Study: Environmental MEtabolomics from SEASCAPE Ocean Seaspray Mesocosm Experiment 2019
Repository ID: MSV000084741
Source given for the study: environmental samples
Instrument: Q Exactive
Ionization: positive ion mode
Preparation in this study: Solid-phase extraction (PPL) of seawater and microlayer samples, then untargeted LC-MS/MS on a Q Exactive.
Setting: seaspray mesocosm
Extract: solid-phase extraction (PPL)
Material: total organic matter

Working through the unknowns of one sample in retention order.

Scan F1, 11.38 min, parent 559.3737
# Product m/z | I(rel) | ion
523.3527 | 6 | C32H47N2O4+
541.2610 | 3 | 
541.2968 | 5 | 
541.3635 | 57 | C32H49N2O5+
542.3668 | 17 | 
559.3741 | 100 | C32H51N2O6+ (precursor)
Call: Ion formula probably C32H51N2O6+.
Candidates for C32H50N2O6 [M+H]+, with the chance of each: CC1CC(C)CC(C)C(O)C(C#N)=CC=CCC(C2CCCC2C(=O)N2CCOCC2)OC(=O)CC(O)C(C)C1, p=0.12 | CC1(C)CC(C(CC(=O)O)NC(=O)CON=C2C=C3CCC4C(CCC5(C)C4CCC5(C)O)C3(C)CC2)CCO1, p=0.04 | none of these, p=0.84

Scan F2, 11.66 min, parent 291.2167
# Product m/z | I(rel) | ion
57.0333 | 100 | C3H5O+
59.0490 | 46 | C3H7O+
75.0440 | 7 | C3H7O2+
81.0697 | 21 | C6H9+
97.0647 | 15 | C6H9O+
99.0804 | 20 | C6H11O+
115.0753 | 38 | C6H11O2+
117.0911 | 9 | C6H13O2+
157.1225 | 19 | C9H17O2+
205.1213 | 5 | 
217.1237 | 4 | 
231.0999 | 5 | 
231.1362 | 5 | 
245.1186 | 4 | 
245.1535 | 5 | 
273.1519 | 4 | 
273.1881 | 4 | 
Call: [M+H]+ of C15H30O5; a weak lead is C=CCOCC(C)OCC(C)OCC(C)OCC(C)O or something close to it.
Candidates for C15H30O5 [M+H]+, with the chance of each: C=CCOCC(C)OCC(C)OCC(C)OCC(C)O, p=0.40 | 2-[2-[2-(2-prop-2-enoxypropoxy)propoxy]propoxy]propan-1-ol, C=CCOC(C)COC(C)COC(C)COC(C)CO, p=0.18 | none of these, p=0.42

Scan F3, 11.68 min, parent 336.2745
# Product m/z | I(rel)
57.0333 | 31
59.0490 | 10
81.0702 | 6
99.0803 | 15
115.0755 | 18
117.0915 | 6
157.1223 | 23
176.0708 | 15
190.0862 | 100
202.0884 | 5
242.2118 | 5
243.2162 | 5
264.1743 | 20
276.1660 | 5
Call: The ion is C17H38NO5+. This scan alone may not settle the call.

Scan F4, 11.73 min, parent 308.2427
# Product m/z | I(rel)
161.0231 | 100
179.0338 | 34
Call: Ion formula probably C15H34NO5+. Another ion of the same compound would help confirm this.

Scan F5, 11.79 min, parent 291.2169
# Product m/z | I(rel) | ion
57.0332 | 100 | C3H5O+
59.0489 | 37 | C3H7O+
75.0439 | 6 | C3H7O2+
81.0696 | 17 | C6H9+
97.0646 | 14 | C6H9O+
99.0801 | 20 | C6H11O+
115.0751 | 39 | C6H11O2+
117.0909 | 5 | C6H13O2+
157.1220 | 19 | C9H17O2+
203.1059 | 5 | 
217.1224 | 4 | 
231.1013 | 5 | 
231.1375 | 6 | 
245.1520 | 8 | 
273.1503 | 5 | 
Call: [M+H]+ of C15H30O5; a weak lead is C=CCOCC(C)OCC(C)OCC(C)OCC(C)O or something close to it.
Candidates for C15H30O5 [M+H]+, with the chance of each: C=CCOCC(C)OCC(C)OCC(C)OCC(C)O, p=0.40 | 2-[2-[2-(2-prop-2-enoxypropoxy)propoxy]propoxy]propan-1-ol, C=CCOC(C)COC(C)COC(C)COC(C)CO, p=0.18 | none of these, p=0.42

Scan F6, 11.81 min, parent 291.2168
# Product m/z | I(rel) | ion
57.0333 | 100 | C3H5O+
59.0490 | 31 | C3H7O+
69.0695 | 5 | C5H9+
75.0439 | 7 | C3H7O2+
81.0697 | 21 | C6H9+
97.0645 | 13 | C6H9O+
99.0803 | 21 | C6H11O+
115.0754 | 34 | C6H11O2+
157.1224 | 22 | C9H17O2+
161.0951 | 5 | 
171.1165 | 4 | 
199.1106 | 4 | 
203.1061 | 5 | 
217.0854 | 5 | 
217.1222 | 5 | 
231.1020 | 9 | 
231.1381 | 5 | 
245.1524 | 10 | 
273.1140 | 5 | 
273.1486 | 6 | 
Call: [M+H]+ of C15H30O5; a weak lead is C=CCOCC(C)OCC(C)OCC(C)OCC(C)O or something close to it.
Candidates for C15H30O5 [M+H]+, with the chance of each: C=CCOCC(C)OCC(C)OCC(C)OCC(C)O, p=0.37 | 2-[2-[2-(2-prop-2-enoxypropoxy)propoxy]propoxy]propan-1-ol, C=CCOC(C)COC(C)COC(C)COC(C)CO, p=0.12 | none of these, p=0.51

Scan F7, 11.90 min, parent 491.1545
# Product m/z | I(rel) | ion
129.0519 | 11 | 
149.0233 | 96 | C8H5O3+
175.0384 | 5 | C10H7O3+
193.0494 | 100 | C10H9O4+
227.0525 | 98 | 
281.1019 | 79 | C14H17O6+
325.1254 | 21 | 
341.0656 | 38 | C18H13O7+
359.0770 | 12 | C18H15O8+
385.0915 | 37 | C20H17O8+
429.1176 | 28 | C22H21O9+
429.2819 | 17 | 
430.2857 | 8 | 
473.1414 | 8 | 
491.1615 | 26 | 
Call: [M+H]+ of C24H26O11; a weak lead is O=C(OCCO)c1ccc(C(=O)OCCOC(=O)c2ccc(C(=O)OCCOCCO)cc2)cc1 or something close to it. This scan alone may not settle the call.
Candidates for C24H26O11 [M+H]+, with the chance of each: O=C(OCCO)c1ccc(C(=O)OCCOC(=O)c2ccc(C(=O)OCCOCCO)cc2)cc1, p=0.22 | none of these, p=0.78

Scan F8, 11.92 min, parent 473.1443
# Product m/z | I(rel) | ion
149.0234 | 100 | C8H5O3+
150.0266 | 6 | 
175.0390 | 18 | C10H7O3+
193.0496 | 69 | C10H9O4+
194.0529 | 5 | 
219.0653 | 5 | C12H11O4+
263.0912 | 4 | C14H15O5+
341.0656 | 62 | C18H13O7+
342.0691 | 9 | 
359.0762 | 44 | C18H15O8+
360.0795 | 7 | 
385.0919 | 84 | C20H17O8+
386.0953 | 13 | 
429.1180 | 36 | C22H21O9+
430.1213 | 7 | 
473.1425 | 13 | C24H25O10+ (precursor)
Call: [M+H]+ of C24H24O10; a weak lead is O=C1OCCOCCOC(=O)c2cccc(c2)C(=O)OCCOCCOC(=O)c2cccc1c2 or something close to it. Class: Carboxylic acids and derivatives.
Candidates for C24H24O10 [M+H]+, with the chance of each: O=C1OCCOCCOC(=O)c2ccc(cc2)C(=O)OCCOCCOC(=O)c2ccc1cc2, p=0.30 | O=C1OCCOCCOC(=O)c2cccc(c2)C(=O)OCCOCCOC(=O)c2cccc1c2, p=0.10 | O=C1OCCOCCOC(=O)c2ccccc2C(=O)OCCOCCOC(=O)c2ccccc21, p=0.05 | none of these, p=0.55

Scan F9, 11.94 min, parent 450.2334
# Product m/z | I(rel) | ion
111.0439 | 4 | C6H7O2+
129.0546 | 6 | C6H9O3+
155.0703 | 100 | C8H11O3+
173.0808 | 24 | C8H13O4+
217.1070 | 24 | C10H17O5+
261.1328 | 5 | C12H21O6+
389.1805 | 11 | C18H29O9+
433.2071 | 18 | C20H33O10+
Call: Likely 1,4,7,14,17,20-hexaoxacyclohexacosane-8,13,21,26-tetrone, O=C1CCCCC(=O)OCCOCCOC(=O)CCCCC(=O)OCCOCCO1 (C20H32O10, [M+NH4]+). Class: Carboxylic acids and derivatives.
Candidates for C20H32O10 [M+NH4]+, with the chance of each: 1,4,7,14,17,20-hexaoxacyclohexacosane-8,13,21,26-tetrone, O=C1CCCCC(=O)OCCOCCOC(=O)CCCCC(=O)OCCOCCO1, p=0.72 | none of these, p=0.28

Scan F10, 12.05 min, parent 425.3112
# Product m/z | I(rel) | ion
59.0490 | 33 | C3H7O+
69.0697 | 15 | C5H9+
73.0644 | 4 | C4H9O+
81.0697 | 24 | C6H9+
83.0853 | 6 | C6H11+
85.0646 | 24 | C5H9O+
87.0441 | 6 | C4H7O2+
97.0646 | 10 | C6H9O+
99.0803 | 100 | C6H11O+
101.0596 | 5 | C5H9O2+
113.0592 | 4 | C6H9O2+
115.0753 | 7 | C6H11O2+
117.0909 | 12 | C6H13O2+
143.1066 | 9 | C8H15O2+
155.1066 | 11 | C9H15O2+
157.1222 | 23 | C9H17O2+
Call: [M+H]+ of C21H44O8; a weak lead is PPG (7), CC(O)COC(C)COC(C)COC(C)COC(C)COC(C)COC(C)CO or something close to it.
Candidates for C21H44O8 [M+H]+, with the chance of each: PPG (7), CC(O)COC(C)COC(C)COC(C)COC(C)COC(C)COC(C)CO, p=0.10 | none of these, p=0.90

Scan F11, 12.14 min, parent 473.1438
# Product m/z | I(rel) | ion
149.0234 | 100 | C8H5O3+
175.0391 | 11 | C10H7O3+
193.0496 | 68 | C10H9O4+
219.0635 | 5 | 
341.0656 | 62 | C18H13O7+
359.0762 | 46 | C18H15O8+
385.0921 | 96 | C20H17O8+
429.1184 | 44 | C22H21O9+
Call: [M+H]+ of C24H24O10; a weak lead is O=C1OCCOCCOC(=O)c2cccc(c2)C(=O)OCCOCCOC(=O)c2cccc1c2 or something close to it. Class: Carboxylic acids and derivatives.
Candidates for C24H24O10 [M+H]+, with the chance of each: O=C1OCCOCCOC(=O)c2ccc(cc2)C(=O)OCCOCCOC(=O)c2ccc1cc2, p=0.30 | O=C1OCCOCCOC(=O)c2cccc(c2)C(=O)OCCOCCOC(=O)c2cccc1c2, p=0.10 | O=C1OCCOCCOC(=O)c2ccccc2C(=O)OCCOCCOC(=O)c2ccccc21, p=0.05 | none of these, p=0.55

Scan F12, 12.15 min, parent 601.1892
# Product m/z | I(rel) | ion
101.8994 | 11 | 
104.0114 | 11 | 
112.9702 | 11 | 
180.9152 | 12 | 
186.0049 | 11 | 
215.1286 | 24 | C11H19O4+
244.1098 | 18 | C15H16O3+•
277.0692 | 41 | C12H14NaO6+
295.0466 | 11 | 
347.1109 | 50 | C16H20NaO7+
356.9549 | 11 | 
417.4968 | 11 | 
453.3158 | 13 | 
513.1387 | 100 | C26H25O11+
514.1536 | 23 | 
Call: C28H34NaO13+; most likely C28H34O13 as [M+Na]+. No structure assigned. This scan alone may not settle the call.
Candidates for C28H34O13 [M+Na]+, with the chance of each: O=C(OCCOCCO)c1ccccc1C(=O)OCCOCCOC(=O)c1ccccc1C(=O)OCCOCCO, p=0.20 | O=C(OCCOCCO)c1ccc(C(=O)OCCOCCOC(=O)c2ccc(C(=O)OCCOCCO)cc2)cc1 (in silico), p=0.12 | O=C(OCCOCCO)c1cccc(C(=O)OCCOCCOC(=O)c2cccc(C(=O)OCCOCCO)c2)c1 (in silico), p=0.03 | none of these, p=0.65

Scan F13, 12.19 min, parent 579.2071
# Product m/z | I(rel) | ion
129.0524 | 10 | C4H10NaO3+
149.0236 | 8 | C8H5O3+
193.0498 | 8 | C10H9O4+
227.0530 | 100 | C8H12NaO6+
228.0561 | 6 | 
277.0687 | 4 | C12H14NaO6+
281.1025 | 14 | C14H17O6+
282.1064 | 7 | 
325.1262 | 28 | C14H22NaO7+
326.1279 | 5 | 
375.0731 | 5 | 
375.1415 | 21 | C18H24NaO7+
386.0963 | 6 | 
430.1230 | 4 | 
463.1215 | 68 | C20H24NaO11+
464.1255 | 12 | 
577.3563 | 4 | 
579.2055 | 45 | C26H36NaO13+ (precursor)
Call: Ion formula probably C26H36NaO13+. This scan alone may not settle the call.

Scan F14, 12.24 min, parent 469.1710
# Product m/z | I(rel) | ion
59.0489 | 6 | C3H7O+
99.0075 | 22 | C4H3O3+
133.0281 | 4 | C8H5O2+
143.0339 | 5 | C6H7O4+
149.0235 | 50 | C8H5O3+
157.0497 | 25 | C7H9O4+
189.0548 | 30 | C11H9O3+
193.0497 | 100 | C10H9O4+
207.0654 | 11 | C11H11O4+
233.0808 | 8 | C13H13O4+
255.0862 | 24 | C12H15O6+
295.1179 | 36 | C15H19O6+
Call: C22H29O11+; most likely C22H28O11 as [M+H]+. No structure assigned.

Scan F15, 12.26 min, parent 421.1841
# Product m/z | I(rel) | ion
95.0859 | 2 | C7H11+
119.0858 | 3 | C9H11+
121.1016 | 2 | C9H13+
133.1013 | 3 | C10H13+
143.0856 | 3 | C11H11+
149.0238 | 11 | C8H5O3+
183.1179 | 2 | 
187.1120 | 2 | C13H15O+
189.0548 | 2 | C11H9O3+
193.0500 | 12 | C10H9O4+
197.0954 | 2 | C14H13O+
199.1120 | 2 | C14H15O+
201.0917 | 2 | C13H13O2+
207.0653 | 3 | C11H11O4+
217.0864 | 3 | C13H13O3+
227.1074 | 2 | C15H15O2+
255.1389 | 3 | 
257.1193 | 2 | 
285.1516 | 2 | 
305.0997 | 32 | C14H18NaO6+
315.1618 | 2 | 
421.1852 | 100 | C20H30NaO8+ (precursor)
Call: Ion formula probably C20H30NaO8+. This scan alone may not settle the call.

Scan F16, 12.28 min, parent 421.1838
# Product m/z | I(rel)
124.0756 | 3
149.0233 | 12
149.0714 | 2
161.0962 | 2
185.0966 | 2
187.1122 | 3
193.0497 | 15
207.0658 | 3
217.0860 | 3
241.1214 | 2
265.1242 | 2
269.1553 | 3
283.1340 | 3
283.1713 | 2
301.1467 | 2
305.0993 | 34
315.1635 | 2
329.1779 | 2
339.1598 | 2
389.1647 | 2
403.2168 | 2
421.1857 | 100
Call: Low-mass fragments fit 124.0756 C7H10NO+.

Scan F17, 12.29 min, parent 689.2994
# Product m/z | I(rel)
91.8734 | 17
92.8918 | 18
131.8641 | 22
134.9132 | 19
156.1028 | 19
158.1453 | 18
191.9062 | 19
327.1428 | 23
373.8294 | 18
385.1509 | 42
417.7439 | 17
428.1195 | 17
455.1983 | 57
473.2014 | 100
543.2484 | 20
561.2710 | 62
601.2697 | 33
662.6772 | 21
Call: The ion is C30H50NaO16+. Another ion of the same compound would help confirm this.

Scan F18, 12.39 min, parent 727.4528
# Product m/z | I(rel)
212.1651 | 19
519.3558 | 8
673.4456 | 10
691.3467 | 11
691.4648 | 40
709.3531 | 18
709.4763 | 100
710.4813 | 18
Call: Ion formula probably C41H63N2O9+. This scan alone may not settle the call.

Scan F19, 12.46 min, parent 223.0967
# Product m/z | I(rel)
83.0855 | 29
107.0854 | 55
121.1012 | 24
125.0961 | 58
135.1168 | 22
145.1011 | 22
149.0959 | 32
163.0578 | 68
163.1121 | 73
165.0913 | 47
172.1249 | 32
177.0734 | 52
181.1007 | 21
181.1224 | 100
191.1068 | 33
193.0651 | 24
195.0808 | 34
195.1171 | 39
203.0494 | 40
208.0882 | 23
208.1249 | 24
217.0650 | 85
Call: C12H15O4+; most likely C12H14O4 as [M+H]+. No structure assigned.

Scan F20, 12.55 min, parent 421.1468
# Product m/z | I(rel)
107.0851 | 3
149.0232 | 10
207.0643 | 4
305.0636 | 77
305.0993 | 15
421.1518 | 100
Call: No annotation.

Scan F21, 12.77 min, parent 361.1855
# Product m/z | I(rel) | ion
101.0601 | 16 | C5H9O2+
111.0438 | 32 | C6H7O2+
115.0751 | 38 | C6H11O2+
119.0857 | 11 | C9H11+
129.0543 | 100 | C6H9O3+
143.0701 | 48 | C7H11O3+
147.0649 | 29 | C6H11O4+
149.0597 | 12 | C9H9O2+
161.0808 | 77 | C7H13O4+
183.1019 | 19 | C10H15O3+
201.1125 | 17 | C10H17O4+
213.1276 | 11 | C15H17O+
215.1271 | 31 | C11H19O4+
223.1110 | 11 | 
241.1240 | 13 | 
255.1377 | 19 | 
258.2349 | 11 | 
269.1547 | 10 | 
275.0891 | 28 | 
283.1715 | 12 | 
297.1521 | 11 | 
301.1457 | 15 | 
Call: C17H29O8+; most likely C17H28O8 as [M+H]+. No structure assigned.

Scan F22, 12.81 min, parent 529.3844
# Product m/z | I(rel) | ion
58.0649 | 33 | C3H8N+
81.0697 | 7 | C6H9+
83.0853 | 19 | C6H11+
84.0805 | 6 | C5H10N+
123.1167 | 49 | C9H15+
140.1433 | 100 | C9H18N+
141.1468 | 8 | 
212.1645 | 5 | C12H22NO2+
342.2636 | 49 | C19H36NO4+
343.2670 | 9 | 
482.3836 | 24 | 
483.3871 | 8 | 
529.3840 | 7 | C28H53N2O7+ (precursor)
Call: C28H53N2O7+; most likely C28H52N2O7 as [M+H]+. No structure assigned.
